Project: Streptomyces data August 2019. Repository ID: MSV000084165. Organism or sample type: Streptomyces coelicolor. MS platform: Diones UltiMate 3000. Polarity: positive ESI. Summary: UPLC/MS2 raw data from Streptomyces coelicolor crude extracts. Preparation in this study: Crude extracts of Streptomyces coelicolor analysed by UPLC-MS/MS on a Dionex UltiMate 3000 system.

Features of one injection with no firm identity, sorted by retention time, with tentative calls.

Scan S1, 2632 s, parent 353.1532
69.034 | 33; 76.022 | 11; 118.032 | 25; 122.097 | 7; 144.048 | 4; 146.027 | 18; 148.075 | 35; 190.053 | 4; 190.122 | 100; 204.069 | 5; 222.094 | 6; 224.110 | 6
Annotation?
Fragments with one fitting formula: 122.097 C8H12N+, 69.034 C4H5O+. Ranked ion formulas (unconfirmed): C17H25N2O4S+ (score 0.22, explains 96%).

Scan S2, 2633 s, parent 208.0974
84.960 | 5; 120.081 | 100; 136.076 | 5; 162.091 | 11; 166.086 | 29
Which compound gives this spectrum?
Tentatively N-acetylphenylalanine, CC(=O)NC(Cc1ccccc1)C(=O)O (C11H13NO3, [M+H]+). Class: Carboxylic acids and derivatives.
Assigned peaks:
120.081 = C8H10N+ (C3H4O3 lost)
136.076 = C8H10NO+ (C3H4O2 lost)
162.091 = C10H12NO+ (CH2O2 lost)
166.086 = C9H12NO2+ (C2H2O lost)
Ranked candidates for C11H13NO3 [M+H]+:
0.61 N-acetylphenylalanine, CC(=O)NC(Cc1ccccc1)C(=O)O
0.39 none of these

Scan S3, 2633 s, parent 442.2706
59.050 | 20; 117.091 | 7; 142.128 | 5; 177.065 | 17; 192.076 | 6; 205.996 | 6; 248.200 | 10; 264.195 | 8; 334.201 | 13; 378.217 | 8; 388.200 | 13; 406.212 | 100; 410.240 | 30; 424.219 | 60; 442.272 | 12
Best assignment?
Ion formula probably C25H36N3O4+. A better scan would help confirm this. Some main peaks are unassigned, so the spectrum may be mixed.

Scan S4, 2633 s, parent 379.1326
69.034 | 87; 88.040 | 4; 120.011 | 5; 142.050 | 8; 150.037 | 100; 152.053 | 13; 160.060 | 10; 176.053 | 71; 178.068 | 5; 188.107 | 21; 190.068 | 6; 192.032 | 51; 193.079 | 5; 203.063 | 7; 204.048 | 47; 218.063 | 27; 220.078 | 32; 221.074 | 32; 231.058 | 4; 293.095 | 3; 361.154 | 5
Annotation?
Ion formula probably C18H23N2O5S+.
Assigned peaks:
69.034 = C4H5O+
120.011 = C3H6NO2S+
142.050 = C6H8NO3+
150.037 = C8H8NS+
152.053 = C8H10NS+
160.060 = C6H10NO4+
176.053 = C10H10NS+
178.068 = C10H12NS+
188.107 = C12H14NO+
190.068 = C11H12NS+
192.032 = C6H10NO4S+
193.079 = C10H13N2S+
203.063 = C11H11N2S+
204.048 = C11H10NOS+
218.063 = C12H12NOS+
220.078 = C12H14NOS+
221.074 = C11H13N2OS+

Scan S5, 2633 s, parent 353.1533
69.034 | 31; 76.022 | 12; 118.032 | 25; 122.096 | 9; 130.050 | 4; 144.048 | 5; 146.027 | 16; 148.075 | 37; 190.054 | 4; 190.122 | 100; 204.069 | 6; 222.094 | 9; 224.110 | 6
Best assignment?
Fragments with one fitting formula: 122.096 C8H12N+, 69.034 C4H5O+. Ranked ion formulas (unconfirmed): C17H25N2O4S+ (score 0.19, explains 93%).

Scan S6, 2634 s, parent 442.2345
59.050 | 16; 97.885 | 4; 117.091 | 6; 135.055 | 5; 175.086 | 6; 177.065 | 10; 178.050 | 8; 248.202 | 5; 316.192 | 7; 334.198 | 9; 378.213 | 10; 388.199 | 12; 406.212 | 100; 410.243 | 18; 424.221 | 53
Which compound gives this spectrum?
Neutral losses: H2O to 424.221, 2 H2O to 406.212. Ranked ion formulas (unconfirmed): C24H32N3O5+ (score 0.88, explains 91%). The first would be C24H31N3O5 as [M+H]+. If C24H32N3O5+: fragment formulas: 424.221 C24H30N3O4+, 406.212 C24H28N3O3+, 316.192 C19H26NO3+, 248.202 C16H26NO+, 178.050 C9H8NO3+, 177.065 C9H9N2O2+, 175.086 C10H11N2O+, 135.055 C7H7N2O+, 117.091 C6H13O2+, 59.050 C3H7O+.

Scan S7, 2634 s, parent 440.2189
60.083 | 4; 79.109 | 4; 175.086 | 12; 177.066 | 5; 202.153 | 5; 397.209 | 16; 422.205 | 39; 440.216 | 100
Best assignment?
Ion formula probably C24H30N3O5+.
Assigned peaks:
175.086 = C10H11N2O+
177.066 = C9H9N2O2+
397.209 = C23H29N2O4+ (HNCO lost)
422.205 = C24H28N3O4+ (H2O lost)
440.216 = C24H30N3O5+ precursor

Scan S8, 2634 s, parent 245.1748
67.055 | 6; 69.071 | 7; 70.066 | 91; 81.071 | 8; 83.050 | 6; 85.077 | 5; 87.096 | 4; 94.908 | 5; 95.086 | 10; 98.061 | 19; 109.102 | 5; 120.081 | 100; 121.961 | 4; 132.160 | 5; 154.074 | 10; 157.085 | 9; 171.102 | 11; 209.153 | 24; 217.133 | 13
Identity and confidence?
Neutral losses: 2 H2O to 209.153. Fragments with one fitting formula: 120.081 C8H10N+, 109.102 C8H13+, 95.086 C7H11+, 83.050 C5H7O+, 81.071 C6H9+, 70.066 C4H8N+, 69.071 C5H9+, 67.055 C5H7+. Often a marker: 120.081 (phenylalanine immonium), 70.066 (proline immonium); isomers are possible.

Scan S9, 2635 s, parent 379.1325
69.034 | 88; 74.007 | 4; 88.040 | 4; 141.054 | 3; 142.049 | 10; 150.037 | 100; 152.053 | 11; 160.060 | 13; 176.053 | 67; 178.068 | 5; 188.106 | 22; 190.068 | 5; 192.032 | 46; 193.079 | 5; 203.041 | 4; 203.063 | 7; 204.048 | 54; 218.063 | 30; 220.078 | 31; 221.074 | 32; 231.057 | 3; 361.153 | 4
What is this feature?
Ion formula probably C18H23N2O5S+.
Assigned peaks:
69.034 = C4H5O+
142.049 = C6H8NO3+
150.037 = C8H8NS+
152.053 = C8H10NS+
160.060 = C6H10NO4+
176.053 = C10H10NS+
178.068 = C10H12NS+
188.106 = C12H14NO+
190.068 = C11H12NS+
192.032 = C6H10NO4S+
193.079 = C10H13N2S+
203.063 = C11H11N2S+
204.048 = C11H10NOS+
218.063 = C12H12NOS+
220.078 = C12H14NOS+
221.074 = C11H13N2OS+

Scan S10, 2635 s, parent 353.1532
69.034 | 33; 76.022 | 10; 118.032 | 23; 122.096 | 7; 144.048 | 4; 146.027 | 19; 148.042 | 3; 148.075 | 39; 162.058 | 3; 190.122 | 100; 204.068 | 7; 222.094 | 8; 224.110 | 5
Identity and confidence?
Fragments with one fitting formula: 122.096 C8H12N+, 69.034 C4H5O+. Ranked ion formulas (unconfirmed): C17H25N2O4S+ (score 0.12, explains 96%).

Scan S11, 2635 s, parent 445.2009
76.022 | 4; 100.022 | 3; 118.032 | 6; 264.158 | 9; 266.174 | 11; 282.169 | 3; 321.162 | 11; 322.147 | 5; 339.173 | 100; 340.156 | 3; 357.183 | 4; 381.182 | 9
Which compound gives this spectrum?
Ion formula probably C20H33N2O7S+.
Assigned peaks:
118.032 = C4H8NOS+
264.158 = C15H22NO3+
266.174 = C15H24NO3+
322.147 = C17H24NO3S+
381.182 = C19H29N2O4S+ (CH2O2 + H2O lost)

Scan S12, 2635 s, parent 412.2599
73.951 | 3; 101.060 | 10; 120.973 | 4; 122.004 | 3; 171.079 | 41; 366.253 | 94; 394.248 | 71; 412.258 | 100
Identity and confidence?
Neutral losses: H2O to 394.248, CH2O2 to 366.253. Ranked ion formulas (unconfirmed): C23H39ClNO3+ (score 0.12, explains 89%).

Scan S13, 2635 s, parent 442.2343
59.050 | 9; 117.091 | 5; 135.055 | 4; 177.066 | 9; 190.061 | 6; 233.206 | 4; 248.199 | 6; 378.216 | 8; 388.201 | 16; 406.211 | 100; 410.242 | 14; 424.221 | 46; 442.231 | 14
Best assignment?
Neutral losses: H2O to 424.221, 2 H2O to 406.211, 3 H2O to 388.201. Ranked ion formulas (unconfirmed): C24H32N3O5+ (score 0.90, explains 95%). The first would be C24H31N3O5 as [M+H]+. If C24H32N3O5+: fragment formulas: 424.221 C24H30N3O4+, 406.211 C24H28N3O3+, 388.201 C24H26N3O2+, 378.216 C23H28N3O2+, 248.199 C16H26NO+, 190.061 C9H8N3O2+, 177.066 C9H9N2O2+, 135.055 C7H7N2O+, 117.091 C6H13O2+, 59.050 C3H7O+.

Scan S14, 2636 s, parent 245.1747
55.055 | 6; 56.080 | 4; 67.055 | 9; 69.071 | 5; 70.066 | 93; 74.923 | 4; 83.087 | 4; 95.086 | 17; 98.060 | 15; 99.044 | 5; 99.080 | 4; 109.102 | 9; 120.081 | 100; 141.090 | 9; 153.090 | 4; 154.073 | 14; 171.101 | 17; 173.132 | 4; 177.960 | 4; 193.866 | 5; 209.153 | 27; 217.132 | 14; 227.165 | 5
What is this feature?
Neutral losses: 2 H2O to 209.153. Fragments with one fitting formula: 120.081 C8H10N+, 109.102 C8H13+, 95.086 C7H11+, 70.066 C4H8N+, 69.071 C5H9+, 67.055 C5H7+, 55.055 C4H7+. Often a marker: 120.081 (phenylalanine immonium), 70.066 (proline immonium); isomers are possible.

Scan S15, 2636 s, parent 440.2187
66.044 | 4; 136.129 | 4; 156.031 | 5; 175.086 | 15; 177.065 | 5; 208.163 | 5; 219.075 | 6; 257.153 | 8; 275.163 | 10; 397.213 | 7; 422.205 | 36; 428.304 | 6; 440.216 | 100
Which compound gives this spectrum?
Ion formula probably C24H30N3O5+.
Assigned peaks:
175.086 = C10H11N2O+
177.065 = C9H9N2O2+
219.075 = C11H11N2O3+
257.153 = C17H21O2+
275.163 = C17H23O3+
397.213 = C23H29N2O4+ (HNCO lost)
422.205 = C24H28N3O4+ (H2O lost)
440.216 = C24H30N3O5+ precursor

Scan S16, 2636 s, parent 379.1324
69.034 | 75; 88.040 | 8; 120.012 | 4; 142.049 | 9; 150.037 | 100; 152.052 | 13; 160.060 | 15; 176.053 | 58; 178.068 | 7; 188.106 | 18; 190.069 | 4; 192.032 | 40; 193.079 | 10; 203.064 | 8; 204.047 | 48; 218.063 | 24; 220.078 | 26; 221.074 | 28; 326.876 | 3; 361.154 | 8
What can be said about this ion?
Ion formula probably C18H23N2O5S+.
Assigned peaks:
69.034 = C4H5O+
88.040 = C3H6NO2+
142.049 = C6H8NO3+
150.037 = C8H8NS+
152.052 = C8H10NS+
160.060 = C6H10NO4+
176.053 = C10H10NS+
178.068 = C10H12NS+
188.106 = C12H14NO+
192.032 = C6H10NO4S+
193.079 = C10H13N2S+
203.064 = C11H11N2S+
204.047 = C11H10NOS+
218.063 = C12H12NOS+
220.078 = C12H14NOS+
221.074 = C11H13N2OS+
